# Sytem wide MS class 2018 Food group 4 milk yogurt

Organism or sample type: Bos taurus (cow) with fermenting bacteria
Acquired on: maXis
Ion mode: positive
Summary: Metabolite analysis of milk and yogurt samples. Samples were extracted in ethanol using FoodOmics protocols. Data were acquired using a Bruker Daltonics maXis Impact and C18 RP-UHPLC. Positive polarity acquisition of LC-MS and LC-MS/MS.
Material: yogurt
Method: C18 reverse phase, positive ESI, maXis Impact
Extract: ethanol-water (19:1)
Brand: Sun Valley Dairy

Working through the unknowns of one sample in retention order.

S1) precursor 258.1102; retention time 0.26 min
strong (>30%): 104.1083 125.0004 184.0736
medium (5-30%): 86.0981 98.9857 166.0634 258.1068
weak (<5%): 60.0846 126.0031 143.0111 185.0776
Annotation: Ion formula probably C8H21NO6P+. This spectrum alone may not be enough to confirm it.
Peak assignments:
  104.1083: C5H14NO+
  125.0004: C2H6O4P+
  166.0634: C5H13NO3P+ (loss of C3H8O3)
  184.0736: C5H15NO4P+ (loss of C3H6O2)

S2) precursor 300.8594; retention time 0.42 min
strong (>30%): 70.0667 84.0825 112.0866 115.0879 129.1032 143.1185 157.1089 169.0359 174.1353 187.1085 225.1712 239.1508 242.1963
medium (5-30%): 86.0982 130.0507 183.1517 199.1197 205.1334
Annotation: No annotation.

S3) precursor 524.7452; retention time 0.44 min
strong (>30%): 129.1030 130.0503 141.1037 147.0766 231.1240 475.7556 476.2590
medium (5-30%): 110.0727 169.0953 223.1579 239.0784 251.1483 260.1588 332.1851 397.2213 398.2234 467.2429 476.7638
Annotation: By mass alone: 147.0766 C5H11N2O3+, 130.0503 C5H8NO3+, 129.1030 C6H13N2O+.

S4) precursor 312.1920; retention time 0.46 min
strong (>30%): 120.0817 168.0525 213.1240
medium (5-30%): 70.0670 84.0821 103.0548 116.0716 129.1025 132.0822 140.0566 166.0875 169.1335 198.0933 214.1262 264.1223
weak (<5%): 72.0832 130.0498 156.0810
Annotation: The ion is C15H26N3O4+.
Peak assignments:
  84.0821: C5H10N+
  103.0548: C8H7+
  116.0716: C5H10NO2+
  120.0817: C8H10N+
  129.1025: C6H13N2O+
  130.0498: C5H8NO3+
  132.0822: C9H10N+
  156.0810: C11H10N+
  166.0875: C9H12NO2+
  169.1335: C9H17N2O+
  213.1240: C10H17N2O3+ (loss of C5H9NO)

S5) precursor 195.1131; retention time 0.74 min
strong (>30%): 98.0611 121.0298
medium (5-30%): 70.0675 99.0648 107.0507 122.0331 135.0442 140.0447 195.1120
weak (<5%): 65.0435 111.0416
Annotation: Ion formula probably C10H15N2O2+. This spectrum alone may not be enough to confirm it.
Peak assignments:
  98.0611: C5H8NO+ (loss of C5H7NO)
  121.0298: C7H5O2+ (loss of C3H10N2)
  135.0442: C8H7O2+ (loss of C2H8N2)
  195.1120: precursor

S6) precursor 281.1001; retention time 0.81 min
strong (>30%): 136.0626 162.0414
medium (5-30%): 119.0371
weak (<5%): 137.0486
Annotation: Tentatively 3-hydroxy-2-(7H-purin-6-ylcarbamoylamino)butanoic acid, CC(O)C(NC(=O)Nc1ncnc2nc[nH]c12)C(=O)O (C10H12N6O4, [M+H]+).
Peak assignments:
  119.0371: C7H5NO+•
  136.0626: C5H6N5+
  162.0414: C6H4N5O+
Possible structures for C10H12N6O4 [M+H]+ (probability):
  3-hydroxy-2-(7H-purin-6-ylcarbamoylamino)butanoic acid, CC(O)C(NC(=O)Nc1ncnc2nc[nH]c12)C(=O)O 0.66
  other 0.34

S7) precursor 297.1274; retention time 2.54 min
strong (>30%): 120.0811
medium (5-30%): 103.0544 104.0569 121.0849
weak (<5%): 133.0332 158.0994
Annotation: Likely H-Phe-Met-OH, CSCCC(NC(=O)C(N)Cc1ccccc1)C(=O)O or a close isomer (C14H20N2O3S, [M+H]+). Likely class: Carboxylic acids and derivatives.
Peak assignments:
  103.0544: C8H7+
  120.0811: C8H10N+
Possible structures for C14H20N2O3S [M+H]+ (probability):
  H-Phe-Met-OH, CSCCC(NC(=O)C(N)Cc1ccccc1)C(=O)O 0.82
  other 0.18

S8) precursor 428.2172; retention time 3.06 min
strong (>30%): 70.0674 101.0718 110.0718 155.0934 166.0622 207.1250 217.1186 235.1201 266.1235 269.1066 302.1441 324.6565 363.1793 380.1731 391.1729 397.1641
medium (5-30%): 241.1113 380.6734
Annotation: By mass alone: 155.0934 C6H11N4O+, 110.0718 C5H8N3+, 101.0718 C4H9N2O+. Commonly read as 110.0718 (histidine immonium), though other structures fit.

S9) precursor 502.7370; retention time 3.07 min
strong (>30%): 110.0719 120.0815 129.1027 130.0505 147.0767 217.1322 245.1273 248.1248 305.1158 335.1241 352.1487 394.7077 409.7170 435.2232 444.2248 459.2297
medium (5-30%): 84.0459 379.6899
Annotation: By mass alone: 147.0767 C5H11N2O3+, 130.0505 C5H8NO3+, 129.1027 C6H13N2O+, 120.0815 C8H10N+, 110.0719 C5H8N3+. Commonly read as 120.0815 (phenylalanine immonium), 110.0719 (histidine immonium), though other structures fit.

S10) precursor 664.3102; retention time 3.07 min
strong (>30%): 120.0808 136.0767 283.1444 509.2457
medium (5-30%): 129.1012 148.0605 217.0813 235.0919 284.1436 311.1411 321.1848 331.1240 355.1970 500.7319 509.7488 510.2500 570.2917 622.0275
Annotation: By mass alone: 136.0767 C8H10NO+, 120.0808 C8H10N+. Commonly read as 136.0767 (tyrosine immonium), 120.0808 (phenylalanine immonium), though other structures fit.

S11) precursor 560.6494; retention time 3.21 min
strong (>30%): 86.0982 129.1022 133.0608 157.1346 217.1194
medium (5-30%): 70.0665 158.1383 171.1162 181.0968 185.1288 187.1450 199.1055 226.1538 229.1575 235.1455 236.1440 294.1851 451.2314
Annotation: By mass alone: 157.1346 C8H17N2O+.

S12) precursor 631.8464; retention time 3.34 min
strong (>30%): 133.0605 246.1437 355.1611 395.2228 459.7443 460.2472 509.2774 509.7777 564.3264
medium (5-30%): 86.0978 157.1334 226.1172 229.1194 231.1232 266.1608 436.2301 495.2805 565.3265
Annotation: No confident match or formula.

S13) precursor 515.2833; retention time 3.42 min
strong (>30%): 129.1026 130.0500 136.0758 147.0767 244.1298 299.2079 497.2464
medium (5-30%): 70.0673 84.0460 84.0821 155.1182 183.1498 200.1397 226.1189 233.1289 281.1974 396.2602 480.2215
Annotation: By mass alone: 147.0767 C5H11N2O3+, 130.0500 C5H8NO3+, 129.1026 C6H13N2O+.

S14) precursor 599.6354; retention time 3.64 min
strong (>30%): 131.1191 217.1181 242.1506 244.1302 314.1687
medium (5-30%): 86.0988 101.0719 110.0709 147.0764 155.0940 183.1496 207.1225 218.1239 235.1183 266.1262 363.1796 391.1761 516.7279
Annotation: By mass alone: 147.0764 C5H11N2O3+, 131.1191 C6H15N2O+, 101.0719 C4H9N2O+.

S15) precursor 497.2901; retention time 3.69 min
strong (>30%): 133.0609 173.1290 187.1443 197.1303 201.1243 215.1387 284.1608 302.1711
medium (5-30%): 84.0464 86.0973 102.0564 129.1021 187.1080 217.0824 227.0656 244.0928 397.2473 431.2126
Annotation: By mass alone: 86.0973 C5H12N+. Commonly read as 86.0973 (leucine or isoleucine immonium), though other structures fit.

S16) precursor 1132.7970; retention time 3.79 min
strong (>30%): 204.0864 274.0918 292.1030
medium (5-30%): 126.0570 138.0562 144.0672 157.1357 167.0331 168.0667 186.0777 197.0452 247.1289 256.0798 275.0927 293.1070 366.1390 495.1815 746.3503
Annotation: By mass alone: 168.0667 C8H10NO3+, 138.0562 C7H8NO2+.

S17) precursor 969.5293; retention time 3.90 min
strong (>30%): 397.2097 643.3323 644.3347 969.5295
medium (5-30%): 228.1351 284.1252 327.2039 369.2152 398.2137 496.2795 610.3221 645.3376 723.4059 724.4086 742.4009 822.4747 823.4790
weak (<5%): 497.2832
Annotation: Tentatively CCC(C)C(NC(=O)C(CCC(=O)O)NC(=O)CNC(=O)C1CCCN1C(=O)C(NC(=O)C(CC(N)=O)NC(=O)C(N)CC(C)C)C(C)C)C(=O)NC(C(=O)NC(CCC(=O)O)C(=O)O)C(C)C or a related isomer (C43H72N10O15, [M+H]+).
Peak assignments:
  228.1351: C10H18N3O3+
  823.4790: C35H67N8O14+
  969.5295: precursor

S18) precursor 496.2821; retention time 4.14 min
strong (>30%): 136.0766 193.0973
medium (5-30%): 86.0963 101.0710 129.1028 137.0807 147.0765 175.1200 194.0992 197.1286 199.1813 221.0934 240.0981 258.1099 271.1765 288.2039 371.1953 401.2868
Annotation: By mass alone: 147.0765 C5H11N2O3+, 136.0766 C8H10NO+, 129.1028 C6H13N2O+, 101.0710 C4H9N2O+, 86.0963 C5H12N+. Commonly read as 136.0766 (tyrosine immonium), though other structures fit.

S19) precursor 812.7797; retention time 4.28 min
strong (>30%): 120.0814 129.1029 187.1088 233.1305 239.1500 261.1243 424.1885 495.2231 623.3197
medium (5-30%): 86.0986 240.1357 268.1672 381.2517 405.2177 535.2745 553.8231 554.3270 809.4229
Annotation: By mass alone: 129.1029 C6H13N2O+, 120.0814 C8H10N+. Commonly read as 120.0814 (phenylalanine immonium), though other structures fit.

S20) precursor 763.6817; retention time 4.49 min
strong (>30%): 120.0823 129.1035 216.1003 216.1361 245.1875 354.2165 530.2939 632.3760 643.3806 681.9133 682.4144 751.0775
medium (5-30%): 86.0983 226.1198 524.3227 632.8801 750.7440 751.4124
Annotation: By mass alone: 129.1035 C6H13N2O+.

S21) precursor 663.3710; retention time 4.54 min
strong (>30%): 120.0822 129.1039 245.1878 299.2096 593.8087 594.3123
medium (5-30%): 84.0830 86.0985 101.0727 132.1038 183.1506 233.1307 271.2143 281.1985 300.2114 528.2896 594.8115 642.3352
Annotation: Not annotated.

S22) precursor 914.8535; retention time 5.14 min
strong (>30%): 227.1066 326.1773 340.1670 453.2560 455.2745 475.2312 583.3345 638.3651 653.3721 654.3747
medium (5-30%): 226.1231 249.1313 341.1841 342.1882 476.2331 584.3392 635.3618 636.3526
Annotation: Unassigned.

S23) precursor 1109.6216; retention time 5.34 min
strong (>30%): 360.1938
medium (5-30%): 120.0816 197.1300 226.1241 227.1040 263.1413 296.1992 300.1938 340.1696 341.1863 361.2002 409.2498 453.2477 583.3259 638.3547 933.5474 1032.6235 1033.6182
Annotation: By mass alone: 120.0816 C8H10N+.

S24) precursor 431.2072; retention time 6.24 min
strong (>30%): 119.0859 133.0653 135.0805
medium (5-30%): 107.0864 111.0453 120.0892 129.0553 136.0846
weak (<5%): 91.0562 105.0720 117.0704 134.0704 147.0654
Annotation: Ion formula probably C24H31O7+.
Peak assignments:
  107.0864: C8H11+
  111.0453: C6H7O2+
  119.0859: C9H11+
  129.0553: C6H9O3+
  133.0653: C9H9O+
  135.0805: C9H11O+

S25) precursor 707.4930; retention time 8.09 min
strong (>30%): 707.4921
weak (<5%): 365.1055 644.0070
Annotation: Likely formula C35H72O12 ([M+Na]+, ion C35H72NaO12+). Another ion of the same compound would help confirm this.

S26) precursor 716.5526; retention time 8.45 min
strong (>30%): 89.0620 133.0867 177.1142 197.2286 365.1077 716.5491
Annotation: Ion formula probably C36H78NO12+.

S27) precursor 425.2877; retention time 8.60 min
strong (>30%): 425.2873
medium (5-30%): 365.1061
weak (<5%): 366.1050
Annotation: Ion formula probably C22H42NaO6+. Another ion of the same compound would help confirm this.
